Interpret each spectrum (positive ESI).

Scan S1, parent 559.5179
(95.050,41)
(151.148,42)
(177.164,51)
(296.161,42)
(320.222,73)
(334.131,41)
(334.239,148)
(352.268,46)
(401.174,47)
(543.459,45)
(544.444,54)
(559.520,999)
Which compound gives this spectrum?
Composition C34H68N2NaO2+; not identified further. This ion alone may not settle the call. Observed at 15.2 min.

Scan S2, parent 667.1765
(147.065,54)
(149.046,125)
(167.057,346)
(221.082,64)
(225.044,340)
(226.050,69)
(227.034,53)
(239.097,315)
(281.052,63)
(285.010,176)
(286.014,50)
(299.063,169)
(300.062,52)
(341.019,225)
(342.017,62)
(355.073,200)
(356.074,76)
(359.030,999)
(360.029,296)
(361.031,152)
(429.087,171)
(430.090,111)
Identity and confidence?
Likely siloxane background ion. Observed at 14.4 min.

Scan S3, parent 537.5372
(281.295,142) C18H37N2+
(282.279,999) C18H36NO+
(283.282,228)
(284.285,25)
(299.305,149) C18H39N2O+
(300.308,20)
Best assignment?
[M+H]+ of C34H68N2O2; a weak lead is N-[2-(hexadecanoylamino)ethyl]hexadecanamide, CCCCCCCCCCCCCCCC(=O)NCCNC(=O)CCCCCCCCCCCCCCC or something close to it. Class: Fatty Acyls. Observed at 15.2 min.
Candidates for C34H68N2O2 [M+H]+, with the chance of each: N-[2-(hexadecanoylamino)ethyl]hexadecanamide, CCCCCCCCCCCCCCCC(=O)NCCNC(=O)CCCCCCCCCCCCCCC 0.50 | not listed 0.50

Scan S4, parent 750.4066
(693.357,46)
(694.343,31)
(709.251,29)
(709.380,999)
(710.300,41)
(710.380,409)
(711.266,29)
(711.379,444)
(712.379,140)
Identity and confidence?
Formula candidates: C39H60NO13+ 0.18. Observed at 14.9 min.

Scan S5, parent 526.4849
(97.066,43) C6H9O+
(107.085,21)
(184.890,34)
(190.903,38)
(219.209,32)
(224.236,260) C15H30N+
(225.245,24)
(236.237,999) C16H30N+
(237.240,202)
(238.251,20)
(253.276,28)
(254.256,50)
(255.248,30)
(265.273,29)
(478.470,24)
(490.467,30)
(507.433,20)
Annotation?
Ion formula probably C32H64NO4+. Observed at 15.2 min.

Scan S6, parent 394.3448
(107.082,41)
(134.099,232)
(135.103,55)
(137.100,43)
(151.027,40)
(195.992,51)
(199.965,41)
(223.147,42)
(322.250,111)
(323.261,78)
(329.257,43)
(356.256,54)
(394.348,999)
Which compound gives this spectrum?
Composition C28H44N+; not identified further. This scan alone may not settle the call. Observed at 15.3 min.

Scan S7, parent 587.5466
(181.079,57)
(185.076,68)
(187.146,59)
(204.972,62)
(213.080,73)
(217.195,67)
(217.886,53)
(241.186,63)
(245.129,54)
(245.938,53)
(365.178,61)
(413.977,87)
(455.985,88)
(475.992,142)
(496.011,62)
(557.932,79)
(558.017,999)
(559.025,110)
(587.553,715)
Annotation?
Composition C36H72N2NaO2+; not identified further. This ion alone may not settle the call. Some main peaks are unassigned, so the spectrum may be mixed. Observed at 15.0 min.

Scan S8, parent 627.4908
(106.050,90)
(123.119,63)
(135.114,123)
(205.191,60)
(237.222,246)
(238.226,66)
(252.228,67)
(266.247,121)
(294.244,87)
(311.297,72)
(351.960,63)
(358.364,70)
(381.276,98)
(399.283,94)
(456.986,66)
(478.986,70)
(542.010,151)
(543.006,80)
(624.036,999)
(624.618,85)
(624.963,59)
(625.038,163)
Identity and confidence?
Fragments with one fitting formula: 106.050 C3H8NO3+. Observed at 15.3 min.

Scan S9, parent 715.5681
(95.088,81)
(135.118,150) C10H15+
(149.131,91)
(163.150,73)
(175.146,78)
(189.168,89)
(191.177,77)
(195.134,99)
(205.159,72) C14H21O+
(209.156,79)
(221.154,119) C14H21O2+
(235.170,87) C15H23O2+
(248.184,65)
(261.181,85)
(263.197,110)
(339.271,68) C24H35O+
(341.279,99)
(357.279,999) C24H37O2+
(358.282,268)
(359.293,446) C24H39O2+
(360.301,159)
(715.561,98) C48H75O4+ (precursor)
Which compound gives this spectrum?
Ion formula probably C48H75O4+. This ion alone may not settle the call. Observed at 15.2 min.

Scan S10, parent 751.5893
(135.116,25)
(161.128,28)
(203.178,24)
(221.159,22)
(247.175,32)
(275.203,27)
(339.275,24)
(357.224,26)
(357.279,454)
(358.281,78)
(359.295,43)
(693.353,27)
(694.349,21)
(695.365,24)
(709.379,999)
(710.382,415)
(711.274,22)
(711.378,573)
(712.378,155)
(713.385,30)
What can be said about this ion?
Ion formula probably C48H79O6+. This scan alone may not settle the call. Some main peaks are unassigned, so the spectrum may be mixed. Observed at 15.1 min.

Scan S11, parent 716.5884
(107.083,51)
(147.122,50)
(158.079,83)
(172.096,59)
(177.128,110) C12H17O+
(184.074,71)
(187.145,54)
(189.165,75) C14H21+
(205.164,71)
(213.168,53)
(238.140,65)
(252.162,62)
(323.273,344) C24H35+
(324.246,51)
(324.274,51)
(341.283,488) C24H37O+
(342.290,56)
(416.264,49)
(416.314,999) C26H42NO3+
(417.318,284)
(418.332,54) C26H44NO3+
(548.451,56)
Annotation?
Likely formula C44H77NO6 ([M+H]+, ion C44H78NO6+). Observed at 15.2 min.
Candidates for C44H77NO6 [M+H]+, with the chance of each: CCCCCCC(O)CCCCCCCCCCC(=O)OC1CCC2(C)C(CCC3C2CCC2(C)C(C(C)CCC(=O)NCC(=O)O)CCC32)C1 (in silico) 0.17 | not listed 0.83

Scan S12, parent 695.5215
(107.007,25)
(137.059,39)
(143.074,29)
(157.118,30)
(190.905,44)
(191.141,25) C11H20NaO+
(233.222,26)
(237.132,33) C10H21O6+
(264.259,40)
(265.205,27)
(295.114,24)
(321.189,26)
(321.242,566)
(322.244,174)
(328.126,34)
(362.736,27)
(398.275,32)
(515.287,26)
(693.418,30)
(695.522,999) C42H72NaO6+ (precursor)
Identity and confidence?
[M+Na]+ of C42H72O6; a weak lead is CCCCCCCCC=CCCCCCCCC(=O)OC1CCC2(C)C(C1)CC(O)C1C2CC(O)C2(C)C(C(C)CCC(=O)O)CCC12 or something close to it. This ion alone may not settle the call. Observed at 15.2 min.

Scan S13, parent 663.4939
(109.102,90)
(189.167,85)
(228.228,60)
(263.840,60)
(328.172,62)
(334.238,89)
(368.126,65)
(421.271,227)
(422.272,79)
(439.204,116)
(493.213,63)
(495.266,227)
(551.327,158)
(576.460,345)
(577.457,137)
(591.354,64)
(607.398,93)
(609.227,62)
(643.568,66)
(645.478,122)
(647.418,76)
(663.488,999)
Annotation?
Ion formula probably C36H68N2NaO7+. This scan alone may not settle the call. Observed at 15.5 min.

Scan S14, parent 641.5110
(97.105,49)
(106.050,129) C3H8NO3+
(137.132,56) C10H17+
(145.060,559) C5H9N2O3+
(151.147,50) C11H19+
(163.071,125) C5H11N2O4+
(219.209,75) C16H27+
(237.221,999) C16H29O+
(238.229,213)
(266.248,551) C17H32NO+
(267.251,50)
(280.267,49)
(282.243,59) C17H32NO2+
(294.243,500) C18H32NO2+
(295.249,104)
(308.255,43)
(312.254,235) C18H34NO3+
(330.256,43)
(381.275,213) C21H37N2O4+
(382.281,72)
(399.286,228) C21H39N2O5+
(400.288,69)
Best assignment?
Likely formula C36H68N2O7 ([M+H]+, ion C36H69N2O7+). Class: Carboxylic acids and derivatives. Observed at 15.6 min.
Candidates for C36H68N2O7 [M+H]+, with the chance of each: Topostin D (D640), CCCCCCCCCCCCCC(CC(=O)NCC(=O)NC(CO)C(=O)O)OC(=O)CCCCCCCCCCCC(C)C 0.21 | CC(C)CCCCCCCCCCCC(=O)OC(CCCCCCCCCCC(C)C)CC(=O)NCC(=O)NC(CO)C(=O)O 0.20 | NAGlySer 15:0/16:0, CCCCCCCCCCCCCCC(=O)OC(CCCCCCCC)CCCCCCC(=O)NCC(=O)NC(CO)C(=O)O 0.13 | not listed 0.46

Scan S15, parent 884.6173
(115.076,52) C6H11O2+
(179.070,61) C10H11O3+
(207.138,55) C13H19O2+
(208.901,57)
(283.017,159)
(284.813,57)
(305.982,374)
(306.977,154)
(307.994,59)
(384.741,69)
(508.519,73)
(509.516,64)
(540.587,52)
(547.269,53) C24H44NaO12+
(741.473,54) C38H70NaO12+
(882.472,91)
(882.520,89)
(884.606,999) C46H87NNaO13+ (precursor)
Which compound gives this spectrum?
Tentatively the lipid Hex2Cer 34:1;O2 (C46H87NO13, [M+Na]+). This ion alone may not settle the call. Observed at 14.5 min.

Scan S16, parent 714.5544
(96.063,46)
(184.072,98)
(233.229,98)
(250.255,88) C17H32N+
(258.189,44)
(262.253,999) C18H32N+
(263.225,56)
(263.256,147)
(264.259,75)
(272.262,72)
(280.267,155)
(282.812,41)
(283.212,41)
(393.150,43)
(505.475,51) C37H61+
(516.469,107)
(517.476,90) C38H61+
(534.492,47) C34H64NO3+
(535.512,50)
(536.500,48) C34H66NO3+
(621.412,42)
(696.562,46)
Identity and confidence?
Tentatively the lipid HexCer 34:2;O3 (C40H75NO9, [M+H]+). This scan alone may not settle the call. Observed at 14.1 min.

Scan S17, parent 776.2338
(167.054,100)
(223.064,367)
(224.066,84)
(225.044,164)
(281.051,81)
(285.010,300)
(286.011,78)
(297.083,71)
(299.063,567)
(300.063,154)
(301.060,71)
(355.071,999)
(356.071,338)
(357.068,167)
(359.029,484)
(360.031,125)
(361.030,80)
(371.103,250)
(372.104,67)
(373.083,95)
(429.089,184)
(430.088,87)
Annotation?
Likely siloxane background ion. Observed at 15.4 min.

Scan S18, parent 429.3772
(95.088,71)
(123.079,61)
(135.080,71) C9H11O+
(137.096,108) C9H13O+
(149.096,172) C10H13O+
(151.076,87) C9H11O2+
(163.111,189) C11H15O+
(165.091,999) C10H13O2+
(166.092,135)
(167.069,189)
(173.134,103) C13H17+
(177.089,215)
(177.130,72)
(187.108,118)
(191.104,229)
(192.109,105)
(203.146,83)
(205.123,279) C13H17O2+
(219.139,172) C14H19O2+
(221.118,64)
(275.201,60) C18H27O2+
(427.321,73)
Which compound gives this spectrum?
Composition C29H49O2+; not identified further. Class: Prenol lipids. This scan alone may not settle the call. Observed at 15.7 min.
Candidates for C29H48O2 [M+H]+, with the chance of each: C=C(C)CCCC(C)CCCC(C)CCCC1(C)CCc2c(C)c(O)c(C)c(C)c2O1 0.30 | C=C(C)C(CCC(C)CCCC(C)C)CCC1(C)CCc2c(C)c(O)c(C)c(C)c2O1 0.03 | not listed 0.67

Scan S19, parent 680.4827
(121.100,69) C9H13+
(123.035,62)
(125.093,65)
(135.120,97)
(165.087,60)
(169.029,70)
(175.152,71)
(181.080,70)
(237.220,62) C16H29O+
(261.223,77) C18H29O+
(439.199,212)
(495.265,999) C30H40O4P+
(496.273,263)
(497.280,70) C30H42O4P+
(551.330,696) C34H48O4P+
(552.331,385)
(571.478,220)
(607.388,361) C38H56O4P+
(608.386,187) C37H55NO4P+
(663.453,243) C42H64O4P+
(664.449,130) C41H63NO4P+
(665.442,67)
Which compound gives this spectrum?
Ion formula probably C42H67NO4P+. Class: Organic phosphoric acids and derivatives. Observed at 15.6 min.

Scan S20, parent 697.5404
(107.085,40) C8H11+
(112.082,18)
(127.019,20)
(146.103,19)
(201.126,18)
(201.160,28)
(215.189,17)
(235.077,17)
(241.166,21)
(264.273,27)
(311.247,27)
(317.252,21)
(323.212,18)
(323.254,170) C18H36NaO3+
(324.258,49)
(339.267,49)
(358.239,20)
(397.281,38)
(414.297,24)
(483.399,17) C27H56NaO5+
(571.476,43) C37H63O4+
(697.535,999) C42H74NaO6+ (precursor)
What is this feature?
Ion formula probably C42H74NaO6+. This scan alone may not settle the call. Observed at 15.2 min.
Candidates for C42H74O6 [M+Na]+, with the chance of each: CCCCCCC(O)CCCCCCCCCCC(=O)OC1CCC2(C)C(CCC3C2CC(O)C2(C)C(C(C)CCC(=O)O)CCC32)C1 (in silico) 0.09 | CCCCCCC(O)CCCCCCCCCCC(=O)OC1CCC2(C)C(C1)CC(O)C1C2CCC2(C)C(C(C)CCC(=O)O)CCC12 (in silico) 0.03 | not listed 0.88

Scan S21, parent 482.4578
(95.050,59) C6H7O+
(104.107,65) C5H14NO+
(111.095,67)
(123.043,91) C7H7O2+
(181.080,104)
(196.185,66)
(200.209,67)
(208.208,143)
(216.182,72)
(226.209,114)
(236.237,114) C16H30N+
(237.111,58)
(237.243,70)
(252.273,164)
(256.258,58)
(264.268,999) C18H34N+
(265.271,291)
(275.165,81)
(278.105,68)
(282.275,162)
(283.257,87)
(467.463,60)
Best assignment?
Tentatively the lipid Cer 30:1;O2 (C30H59NO3, [M+H]+). This scan alone may not settle the call. Observed at 14.8 min.

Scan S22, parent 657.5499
(97.100,76) C7H13+
(133.101,69) C10H13+
(135.112,77)
(147.114,88)
(161.129,70)
(175.145,145)
(177.163,135) C13H21+
(187.144,77)
(216.185,205)
(221.154,70) C14H21O2+
(229.198,143)
(230.200,135)
(247.173,89)
(247.243,99) C18H31+
(261.183,171) C17H25O2+
(262.185,71)
(264.244,68)
(265.224,72)
(265.257,81)
(283.257,77)
(357.280,999) C24H37O2+
(358.280,412)
Identity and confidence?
Likely formula C42H72O5 ([M+H]+, ion C42H73O5+). Class: Steroids and steroid derivatives. This scan alone may not settle the call. Observed at 14.7 min.
Candidates for C42H72O5 [M+H]+, with the chance of each: CCCCCCCCC=CCCCCCCCC(=O)OC1CCC2(C)C(CCC3C2CC(O)C2(C)C(C(C)CCC(=O)O)CCC32)C1 0.12 | CCCCCCCCC=CCCCCCCCC(=O)OC1CCC2(C)C(C1)CC(O)C1C2CCC2(C)C(C(C)CCC(=O)O)CCC12 (in silico) 0.09 | CCCCCCCCC=CCCCCCCCC(=O)OC1CC2CC(O)CCC2(C)C2CCC3(C)C(C(C)CCC(=O)O)CCC3C12 0.04 | not listed 0.75

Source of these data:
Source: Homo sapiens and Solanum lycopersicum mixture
MS platform: maXis
Study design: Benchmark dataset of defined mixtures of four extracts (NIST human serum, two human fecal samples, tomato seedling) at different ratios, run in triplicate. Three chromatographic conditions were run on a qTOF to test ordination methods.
Extract: 70/30 methanol/water, SPE Oasis HLB
Serum percent: 75
Material: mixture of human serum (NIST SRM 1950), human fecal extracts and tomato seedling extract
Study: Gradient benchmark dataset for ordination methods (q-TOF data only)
